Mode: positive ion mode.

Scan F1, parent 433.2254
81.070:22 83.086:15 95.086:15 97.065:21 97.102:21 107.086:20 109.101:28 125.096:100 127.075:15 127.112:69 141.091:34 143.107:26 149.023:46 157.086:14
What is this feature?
Small ions: 157.086 C8H13O3+, 143.107 C8H15O2+, 141.091 C8H13O2+, 127.112 C8H15O+, 127.075 C7H11O2+, 109.101 C8H13+, 107.086 C8H11+, 97.102 C7H13+, 97.065 C6H9O+, 95.086 C7H11+, 83.086 C6H11+, 81.070 C6H9+. Candidate ion formulas, none certain: C21H37O7S+, score 0.18. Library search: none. Retention 272 s.

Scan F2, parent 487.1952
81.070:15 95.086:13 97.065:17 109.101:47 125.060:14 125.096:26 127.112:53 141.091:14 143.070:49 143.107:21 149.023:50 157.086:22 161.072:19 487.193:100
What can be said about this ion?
Small ions: 157.086 C8H13O3+, 143.107 C8H15O2+, 143.070 C7H11O3+, 141.091 C8H13O2+, 127.112 C8H15O+, 125.060 C7H9O2+, 109.101 C8H13+, 97.065 C6H9O+, 95.086 C7H11+, 81.070 C6H9+. Candidate ion formulas, none certain: C19H36O12P+, score 0.34. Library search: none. Retention 272 s.

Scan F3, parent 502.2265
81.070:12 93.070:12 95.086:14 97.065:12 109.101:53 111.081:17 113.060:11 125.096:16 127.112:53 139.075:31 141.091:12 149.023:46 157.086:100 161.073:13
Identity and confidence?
Small ions: 157.086 C8H13O3+, 141.091 C8H13O2+, 127.112 C8H15O+, 113.060 C6H9O2+, 111.081 C7H11O+, 109.101 C8H13+, 97.065 C6H9O+, 95.086 C7H11+, 93.070 C7H9+, 81.070 C6H9+. Formula: undetermined. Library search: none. Retention 273 s.

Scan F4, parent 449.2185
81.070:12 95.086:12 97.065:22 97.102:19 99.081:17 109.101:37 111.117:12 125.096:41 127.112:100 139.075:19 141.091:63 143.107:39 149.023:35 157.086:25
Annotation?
Small ions: 157.086 C8H13O3+, 143.107 C8H15O2+, 141.091 C8H13O2+, 127.112 C8H15O+, 111.117 C8H15+, 109.101 C8H13+, 99.081 C6H11O+, 97.102 C7H13+, 97.065 C6H9O+, 95.086 C7H11+, 81.070 C6H9+. Candidate ion formulas, none certain: C25H29N4O4+, score 0.33; C24H33O8+, score 0.16. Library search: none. Retention 273 s.

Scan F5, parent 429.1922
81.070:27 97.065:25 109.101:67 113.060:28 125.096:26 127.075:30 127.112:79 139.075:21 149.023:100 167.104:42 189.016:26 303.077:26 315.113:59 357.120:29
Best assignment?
Tentative composition C24H29O7+. This scan alone may not settle the call. Retention 273 s.
Peaks: 81.070 C6H9+; 97.065 C6H9O+; 109.101 C8H13+; 113.060 C6H9O2+; 127.075 C7H11O2+; 127.112 C8H15O+; 139.075 C8H11O2+

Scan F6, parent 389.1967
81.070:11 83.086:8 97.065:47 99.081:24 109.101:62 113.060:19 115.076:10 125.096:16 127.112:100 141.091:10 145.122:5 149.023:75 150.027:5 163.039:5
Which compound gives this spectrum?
Candidate ion formulas, none certain: C22H29O6+, score 0.54. Assuming C22H29O6+: fragment formulas: 163.039 C9H7O3+, 145.122 C8H17O2+, 141.091 C8H13O2+, 127.112 C8H15O+, 115.076 C6H11O2+, 113.060 C6H9O2+, 109.101 C8H13+, 99.081 C6H11O+, 97.065 C6H9O+, 83.086 C6H11+, 81.070 C6H9+. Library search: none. Retention 273 s.

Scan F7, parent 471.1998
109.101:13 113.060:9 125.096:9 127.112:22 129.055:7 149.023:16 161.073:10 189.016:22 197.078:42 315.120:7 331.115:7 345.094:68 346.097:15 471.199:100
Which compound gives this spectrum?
Small ions: 129.055 C6H9O3+, 127.112 C8H15O+, 113.060 C6H9O2+, 109.101 C8H13+. Formula: undetermined. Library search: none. Retention 274 s.

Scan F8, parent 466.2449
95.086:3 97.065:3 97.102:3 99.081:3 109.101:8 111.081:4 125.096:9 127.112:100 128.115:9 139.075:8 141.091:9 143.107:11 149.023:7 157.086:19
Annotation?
Small ions: 143.107 C8H15O2+, 127.112 C8H15O+, 109.101 C8H13+. Candidate ion formulas, none certain: C24H36NO8+, score 0.21. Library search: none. Retention 274 s.

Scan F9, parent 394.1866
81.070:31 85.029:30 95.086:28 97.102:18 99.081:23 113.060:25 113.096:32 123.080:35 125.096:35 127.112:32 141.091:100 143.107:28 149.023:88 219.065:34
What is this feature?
Tentative composition C20H28NO7+. Retention 274 s.
Peaks: 81.070 C6H9+; 85.029 C4H5O2+; 95.086 C7H11+; 97.102 C7H13+; 99.081 C6H11O+; 113.060 C6H9O2+; 113.096 C7H13O+; 127.112 C8H15O+; 141.091 C8H13O2+; 143.107 C8H15O2+; 219.065 C12H11O4+ (C8H17NO3 lost)

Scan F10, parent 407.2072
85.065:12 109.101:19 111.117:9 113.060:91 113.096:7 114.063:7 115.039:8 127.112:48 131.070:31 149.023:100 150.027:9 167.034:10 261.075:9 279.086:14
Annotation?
Candidate ion formulas, none certain: C22H31O7+, score 0.68. If right, neutral C22H30O7, [M+H]+. Assuming C22H31O7+: main product ions: 279.086 C14H15O6+, 261.075 C14H13O5+, 167.034 C8H7O4+, 131.070 C6H11O3+, 127.112 C8H15O+, 115.039 C5H7O3+, 113.096 C7H13O+, 113.060 C6H9O2+, 111.117 C8H15+, 109.101 C8H13+, 85.065 C5H9O+. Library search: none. Retention 275 s.

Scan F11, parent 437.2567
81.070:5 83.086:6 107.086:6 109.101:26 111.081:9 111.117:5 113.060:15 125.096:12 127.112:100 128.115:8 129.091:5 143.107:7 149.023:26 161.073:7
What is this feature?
Small ions: 143.107 C8H15O2+, 127.112 C8H15O+, 113.060 C6H9O2+, 111.081 C7H11O+, 109.101 C8H13+, 107.086 C8H11+, 83.086 C6H11+, 81.070 C6H9+. Candidate ion formulas, none certain: C21H41O7S+, score 0.08. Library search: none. Retention 275 s.

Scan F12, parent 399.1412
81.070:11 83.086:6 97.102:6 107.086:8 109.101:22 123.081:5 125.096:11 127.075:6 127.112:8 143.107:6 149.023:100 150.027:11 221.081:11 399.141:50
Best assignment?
Candidate ion formulas, none certain: C15H28O10P+, score 0.51; C20H24NaO7+, score 0.30. If right, neutral C15H27O10P, [M+H]+. Assuming C15H28O10P+: fragment formulas: 221.081 C12H13O4+, 143.107 C8H15O2+, 127.112 C8H15O+, 127.075 C7H11O2+, 109.101 C8H13+, 107.086 C8H11+, 97.102 C7H13+, 83.086 C6H11+, 81.070 C6H9+. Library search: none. Retention 275 s.

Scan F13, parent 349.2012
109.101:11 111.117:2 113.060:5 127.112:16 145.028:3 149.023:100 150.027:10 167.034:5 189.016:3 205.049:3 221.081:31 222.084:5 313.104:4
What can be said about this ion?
Ion C20H29O5+, likely [M+H]+ of C20H28O5; structure open. Retention 275 s.
Peaks: 109.101 C8H13+; 113.060 C6H9O2+; 127.112 C8H15O+; 167.034 C8H7O4+ (C12H22O lost); 221.081 C12H13O4+ (C8H16O lost)

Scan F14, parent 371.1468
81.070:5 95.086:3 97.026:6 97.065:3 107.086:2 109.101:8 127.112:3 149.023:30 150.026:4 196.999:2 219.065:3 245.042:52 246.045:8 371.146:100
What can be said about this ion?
Ion C19H24NaO6+, likely [M+Na]+ of C19H24O6; structure open. Retention 276 s.
Peaks: 81.070 C6H9+; 95.086 C7H11+; 97.026 C3H6NaO2+; 97.065 C6H9O+; 109.101 C8H13+; 127.112 C8H15O+; 219.065 C12H11O4+ (C7H13NaO2 lost); 245.042 C11H10NaO5+ (C8H14O lost); 371.146 C19H24NaO6+ (precursor)

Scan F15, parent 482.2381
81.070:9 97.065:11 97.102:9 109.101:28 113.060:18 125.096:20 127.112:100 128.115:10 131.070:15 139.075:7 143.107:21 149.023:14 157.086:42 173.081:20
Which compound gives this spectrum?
Tentative composition C24H36NO9+. Retention 276 s.
Peaks: 81.070 C6H9+; 97.065 C6H9O+; 97.102 C7H13+; 109.101 C8H13+; 113.060 C6H9O2+; 127.112 C8H15O+; 131.070 C6H11O3+; 139.075 C8H11O2+; 143.107 C8H15O2+; 157.086 C8H13O3+; 173.081 C8H13O4+

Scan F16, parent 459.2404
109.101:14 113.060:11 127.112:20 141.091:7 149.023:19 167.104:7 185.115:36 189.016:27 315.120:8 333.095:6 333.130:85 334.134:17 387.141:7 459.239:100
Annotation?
Small ions: 141.091 C8H13O2+, 127.112 C8H15O+, 113.060 C6H9O2+, 109.101 C8H13+. Formula: undetermined. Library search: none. Retention 277 s.

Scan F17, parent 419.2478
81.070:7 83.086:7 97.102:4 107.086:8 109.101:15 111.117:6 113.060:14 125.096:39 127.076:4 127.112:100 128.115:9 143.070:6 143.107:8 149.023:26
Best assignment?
Small ions: 143.107 C8H15O2+, 143.070 C7H11O3+, 127.112 C8H15O+, 113.060 C6H9O2+, 111.117 C8H15+, 109.101 C8H13+, 107.086 C8H11+, 83.086 C6H11+, 81.070 C6H9+. Formula: undetermined. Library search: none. Retention 277 s.

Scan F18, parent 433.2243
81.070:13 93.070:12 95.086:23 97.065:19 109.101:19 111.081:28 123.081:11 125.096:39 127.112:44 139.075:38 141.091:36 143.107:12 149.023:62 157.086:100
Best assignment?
Small ions: 157.086 C8H13O3+, 143.107 C8H15O2+, 141.091 C8H13O2+, 127.112 C8H15O+, 111.081 C7H11O+, 109.101 C8H13+, 97.065 C6H9O+, 95.086 C7H11+, 93.070 C7H9+, 81.070 C6H9+. Formula: undetermined. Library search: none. Retention 277 s.

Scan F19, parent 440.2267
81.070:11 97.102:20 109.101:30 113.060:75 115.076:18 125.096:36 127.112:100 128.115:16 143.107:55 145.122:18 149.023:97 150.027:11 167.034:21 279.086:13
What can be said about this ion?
Small ions: 145.122 C8H17O2+, 143.107 C8H15O2+, 127.112 C8H15O+, 115.076 C6H11O2+, 113.060 C6H9O2+, 109.101 C8H13+, 97.102 C7H13+, 81.070 C6H9+. Candidate ion formulas, none certain: C22H34NO8+, score 0.39. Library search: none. Retention 278 s.

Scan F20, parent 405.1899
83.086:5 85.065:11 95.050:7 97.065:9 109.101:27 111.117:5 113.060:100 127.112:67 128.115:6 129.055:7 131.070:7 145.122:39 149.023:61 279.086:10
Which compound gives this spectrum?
Tentative composition C22H29O7+. Retention 278 s.
Peaks: 83.086 C6H11+; 85.065 C5H9O+; 95.050 C6H7O+; 97.065 C6H9O+; 109.101 C8H13+; 111.117 C8H15+; 113.060 C6H9O2+; 127.112 C8H15O+; 129.055 C6H9O3+; 131.070 C6H11O3+; 145.122 C8H17O2+; 279.086 C14H15O6+ (C8H14O lost)

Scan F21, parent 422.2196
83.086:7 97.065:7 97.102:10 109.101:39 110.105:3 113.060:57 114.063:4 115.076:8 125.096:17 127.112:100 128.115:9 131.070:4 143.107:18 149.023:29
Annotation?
Tentative composition C22H32NO7+. Retention 278 s.
Peaks: 83.086 C6H11+; 97.065 C6H9O+; 97.102 C7H13+; 109.101 C8H13+; 113.060 C6H9O2+; 115.076 C6H11O2+; 127.112 C8H15O+; 131.070 C6H11O3+; 143.107 C8H15O2+

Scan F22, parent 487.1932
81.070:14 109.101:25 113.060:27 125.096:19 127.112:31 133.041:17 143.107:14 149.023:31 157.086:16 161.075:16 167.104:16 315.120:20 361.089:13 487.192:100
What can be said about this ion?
Small ions: 157.086 C8H13O3+, 143.107 C8H15O2+, 127.112 C8H15O+, 113.060 C6H9O2+, 109.101 C8H13+, 81.070 C6H9+. Candidate ion formulas, none certain: C24H32NaO9+, score 0.16. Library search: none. Retention 278 s.

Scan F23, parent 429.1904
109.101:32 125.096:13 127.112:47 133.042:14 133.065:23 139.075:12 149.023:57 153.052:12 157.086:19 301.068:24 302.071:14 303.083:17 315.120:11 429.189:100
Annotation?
Tentative composition C24H29O7+. This scan alone may not settle the call. Retention 279 s.
Peaks: 109.101 C8H13+; 127.112 C8H15O+; 133.065 C9H9O+; 139.075 C8H11O2+; 157.086 C8H13O3+; 429.189 C24H29O7+ (precursor)

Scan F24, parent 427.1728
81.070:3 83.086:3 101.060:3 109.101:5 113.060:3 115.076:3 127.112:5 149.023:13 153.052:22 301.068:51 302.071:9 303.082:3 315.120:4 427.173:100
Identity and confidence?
Tentative composition C22H28NaO7+. This ion alone may not settle the call. Retention 279 s.
Peaks: 81.070 C6H9+; 83.086 C6H11+; 101.060 C5H9O2+; 109.101 C8H13+; 113.060 C6H9O2+; 115.076 C6H11O2+; 127.112 C8H15O+; 153.052 C6H10NaO3+; 301.068 C14H14NaO6+ (C8H14O lost); 315.120 C16H20NaO5+ (C6H8O2 lost); 427.173 C22H28NaO7+ (precursor)

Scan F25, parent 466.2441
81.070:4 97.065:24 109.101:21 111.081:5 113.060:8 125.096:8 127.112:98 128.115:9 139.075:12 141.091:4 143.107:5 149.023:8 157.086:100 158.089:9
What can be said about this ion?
Tentative composition C24H36NO8+. This ion alone may not settle the call. Retention 279 s.
Peaks: 97.065 C6H9O+; 109.101 C8H13+; 111.081 C7H11O+; 113.060 C6H9O2+; 127.112 C8H15O+; 139.075 C8H11O2+; 141.091 C8H13O2+; 143.107 C8H15O2+; 157.086 C8H13O3+

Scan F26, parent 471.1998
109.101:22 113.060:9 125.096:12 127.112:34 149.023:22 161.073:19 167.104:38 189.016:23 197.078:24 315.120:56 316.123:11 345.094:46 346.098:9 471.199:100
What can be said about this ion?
Small ions: 127.112 C8H15O+, 113.060 C6H9O2+, 109.101 C8H13+. Formula: undetermined. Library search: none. Retention 279 s.

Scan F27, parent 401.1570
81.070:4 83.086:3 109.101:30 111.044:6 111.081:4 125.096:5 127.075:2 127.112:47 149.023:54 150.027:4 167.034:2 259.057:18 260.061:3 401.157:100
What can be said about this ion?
Ion C20H26NaO7+, likely [M+Na]+ of C20H26O7; structure open. This ion alone may not settle the call. Retention 281 s.
Peaks: 81.070 C6H9+; 83.086 C6H11+; 109.101 C8H13+; 111.044 C6H7O2+; 111.081 C7H11O+; 127.075 C7H11O2+; 127.112 C8H15O+; 167.034 C8H7O4+; 259.057 C12H12NaO5+ (C8H14O2 lost); 401.157 C20H26NaO7+ (precursor)

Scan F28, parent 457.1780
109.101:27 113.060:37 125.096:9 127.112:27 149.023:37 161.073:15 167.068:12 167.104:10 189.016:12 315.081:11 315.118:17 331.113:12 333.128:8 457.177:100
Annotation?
Small ions: 127.112 C8H15O+, 113.060 C6H9O2+, 109.101 C8H13+. Formula: undetermined. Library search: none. Retention 282 s.

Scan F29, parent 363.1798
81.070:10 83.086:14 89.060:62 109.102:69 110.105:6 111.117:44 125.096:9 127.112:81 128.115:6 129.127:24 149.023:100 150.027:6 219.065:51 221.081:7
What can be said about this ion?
Ion C20H27O6+, likely [M+H]+ of C20H26O6; structure open. Class: Benzene and substituted derivatives. Retention 282 s.
Peaks: 81.070 C6H9+; 83.086 C6H11+; 89.060 C4H9O2+; 109.102 C8H13+; 111.117 C8H15+; 127.112 C8H15O+; 129.127 C8H17O+; 219.065 C12H11O4+ (C8H16O2 lost); 221.081 C12H13O4+ (C8H14O2 lost)

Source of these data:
Species named by the depositors: Bike
Instrument: Q Exactive
Study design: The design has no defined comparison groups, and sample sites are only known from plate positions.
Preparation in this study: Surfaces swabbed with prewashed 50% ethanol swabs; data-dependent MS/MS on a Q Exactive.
Extract: 50% ethanol swab
Setting: bike and helmet surfaces
Material: swab of bike, helmet or lock surface
Data set: Wide MS Course Human Habitat Group 1
